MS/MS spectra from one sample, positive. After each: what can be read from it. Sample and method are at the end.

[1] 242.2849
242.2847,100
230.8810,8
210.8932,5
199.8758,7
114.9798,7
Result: Best ion formula, uncertain: C16H36N+. A better scan would help confirm this. Retention time: 11.7 min.

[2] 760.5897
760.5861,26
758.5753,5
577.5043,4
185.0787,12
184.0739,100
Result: C42H83NO8P+; most likely C42H82NO8P as [M+H]+. No structure assigned. Likely class: Glycerophospholipids. Retention time: 11.7 min.

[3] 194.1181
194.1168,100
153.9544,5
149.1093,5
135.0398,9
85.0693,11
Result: Ion formula C11H16NO2+; adduct and structure open. A better scan would help confirm this. Retention time: 11.8 min.

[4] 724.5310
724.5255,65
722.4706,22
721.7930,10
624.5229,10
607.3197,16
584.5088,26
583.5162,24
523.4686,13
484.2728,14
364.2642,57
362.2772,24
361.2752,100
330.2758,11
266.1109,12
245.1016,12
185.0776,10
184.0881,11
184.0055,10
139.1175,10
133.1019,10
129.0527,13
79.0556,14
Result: Best ion formula, uncertain: C41H75NO7P+. Likely class: Glycerophospholipids. Retention time: 11.9 min.
Fragment ions: m/z 724.5255 precursor; m/z 523.4686 C33H63O4+; m/z 364.2642 C25H34NO+; m/z 133.1019 C10H13+

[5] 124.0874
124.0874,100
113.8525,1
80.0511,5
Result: Best ion formula, uncertain: C6H10N3+. A better scan would help confirm this. Retention time: 12.0 min.

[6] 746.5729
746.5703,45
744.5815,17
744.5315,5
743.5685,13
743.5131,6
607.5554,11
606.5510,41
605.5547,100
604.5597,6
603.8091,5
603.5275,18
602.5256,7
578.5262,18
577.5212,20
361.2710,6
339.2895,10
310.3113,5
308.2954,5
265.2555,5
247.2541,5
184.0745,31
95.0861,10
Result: Ion formula C41H81NO8P+; adduct and structure open. Retention time: 12.0 min.

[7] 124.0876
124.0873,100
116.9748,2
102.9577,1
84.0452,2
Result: Best ion formula, uncertain: C6H10N3+. Possibly formed in the source. Retention time: 12.5 min.

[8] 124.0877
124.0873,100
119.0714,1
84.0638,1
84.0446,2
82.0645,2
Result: Best ion formula, uncertain: C6H10N3+. A better scan would help confirm this. Retention time: 12.5 min.

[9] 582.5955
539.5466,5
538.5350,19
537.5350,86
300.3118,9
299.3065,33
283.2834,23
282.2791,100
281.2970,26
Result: [M+NH4]+ of C36H72N2O2; a weak lead is N-[2-(hexadecanoylamino)ethyl]octadecanamide, CCCCCCCCCCCCCCCCCC(=O)NCCNC(=O)CCCCCCCCCCCCCCC or something close to it. Retention time: 12.6 min.
Ranked candidates for C36H72N2O2 [M+NH4]+: 0.69 N-[2-(hexadecanoylamino)ethyl]octadecanamide, CCCCCCCCCCCCCCCCCC(=O)NCCNC(=O)CCCCCCCCCCCCCCC; 0.31 other
Fragment ions: m/z 539.5466 C34H71N2O2+ (C2H5N lost); m/z 537.5350 C34H69N2O2+ (C2H7N lost); m/z 299.3065 C18H39N2O+; m/z 282.2791 C18H36NO+

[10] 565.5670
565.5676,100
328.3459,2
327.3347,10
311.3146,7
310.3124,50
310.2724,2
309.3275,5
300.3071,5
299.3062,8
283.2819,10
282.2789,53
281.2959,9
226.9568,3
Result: [M+H]+ of C36H72N2O2; a weak lead is N-[2-(hexadecanoylamino)ethyl]octadecanamide, CCCCCCCCCCCCCCCCCC(=O)NCCNC(=O)CCCCCCCCCCCCCCC or something close to it. Retention time: 12.7 min.
Ranked candidates for C36H72N2O2 [M+H]+: 0.54 N-[2-(hexadecanoylamino)ethyl]octadecanamide, CCCCCCCCCCCCCCCCCC(=O)NCCNC(=O)CCCCCCCCCCCCCCC; 0.46 other
Fragment ions: m/z 565.5676 precursor; m/z 327.3347 C20H43N2O+; m/z 310.3124 C20H40NO+; m/z 310.2724 C19H36NO2+; m/z 309.3275 C20H41N2+; m/z 299.3062 C18H39N2O+; m/z 282.2789 C18H36NO+; m/z 281.2959 C18H37N2+

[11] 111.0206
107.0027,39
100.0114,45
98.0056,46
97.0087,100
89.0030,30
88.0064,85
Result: Best ion formula, uncertain: C2H8O3P+. A better scan would help confirm this. Much of the strong signal is not assigned to this ion. Retention time: 12.7 min.

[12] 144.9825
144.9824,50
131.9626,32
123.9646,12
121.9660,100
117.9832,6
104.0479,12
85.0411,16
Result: Reads as inorganic or metal-containing ion. Retention time: 12.7 min.

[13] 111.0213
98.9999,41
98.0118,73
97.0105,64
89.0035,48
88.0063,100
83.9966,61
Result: Best ion formula, uncertain: C2H8O3P+. A better scan would help confirm this. Retention time: 12.8 min.

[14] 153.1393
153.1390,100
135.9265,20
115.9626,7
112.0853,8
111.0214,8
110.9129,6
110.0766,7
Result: Best ion formula, uncertain: C9H17N2+. A better scan would help confirm this. Retention time: 13.0 min.

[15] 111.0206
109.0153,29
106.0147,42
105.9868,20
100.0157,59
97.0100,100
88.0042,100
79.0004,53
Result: Best ion formula, uncertain: C2H8O3P+. A better scan would help confirm this. Much of the strong signal is not assigned to this ion. Retention time: 13.0 min.

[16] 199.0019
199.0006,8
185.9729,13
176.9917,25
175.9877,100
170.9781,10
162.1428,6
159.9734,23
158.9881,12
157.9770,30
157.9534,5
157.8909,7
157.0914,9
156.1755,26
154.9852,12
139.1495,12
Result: Reads as inorganic or metal-containing ion. A better scan would help confirm this. Retention time: 13.2 min.

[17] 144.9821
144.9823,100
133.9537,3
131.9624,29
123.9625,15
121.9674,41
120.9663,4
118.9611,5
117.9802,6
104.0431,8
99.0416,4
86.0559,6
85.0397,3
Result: Reads as inorganic or metal-containing ion. Retention time: 13.2 min.

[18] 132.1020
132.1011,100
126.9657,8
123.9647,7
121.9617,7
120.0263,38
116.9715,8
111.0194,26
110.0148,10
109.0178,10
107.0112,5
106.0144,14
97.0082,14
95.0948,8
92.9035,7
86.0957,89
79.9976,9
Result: C6H14NO2+; most likely C6H13NO2 as [M+H]+. No structure assigned. Retention time: 13.2 min.

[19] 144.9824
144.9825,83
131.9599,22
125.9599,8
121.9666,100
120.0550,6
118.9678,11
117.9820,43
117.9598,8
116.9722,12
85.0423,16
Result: Reads as inorganic or metal-containing ion. Retention time: 13.2 min.

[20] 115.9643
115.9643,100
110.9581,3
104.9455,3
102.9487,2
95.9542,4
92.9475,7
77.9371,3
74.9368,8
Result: Reads as inorganic or metal-containing ion. A better scan would help confirm this. Retention time: 13.3 min.

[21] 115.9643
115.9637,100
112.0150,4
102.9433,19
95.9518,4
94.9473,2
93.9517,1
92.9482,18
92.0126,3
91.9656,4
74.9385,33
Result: Reads as inorganic or metal-containing ion. Retention time: 13.3 min.

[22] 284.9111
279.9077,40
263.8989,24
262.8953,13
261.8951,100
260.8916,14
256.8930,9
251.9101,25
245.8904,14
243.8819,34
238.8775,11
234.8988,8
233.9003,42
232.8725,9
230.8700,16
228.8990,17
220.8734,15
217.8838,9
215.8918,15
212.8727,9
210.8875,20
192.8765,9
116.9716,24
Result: Reads as inorganic or metal-containing ion. A better scan would help confirm this. Retention time: 13.3 min.

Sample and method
Acquired on: maXis
Run type: pooled QC
Title: CalTech murine model autism study
Accession: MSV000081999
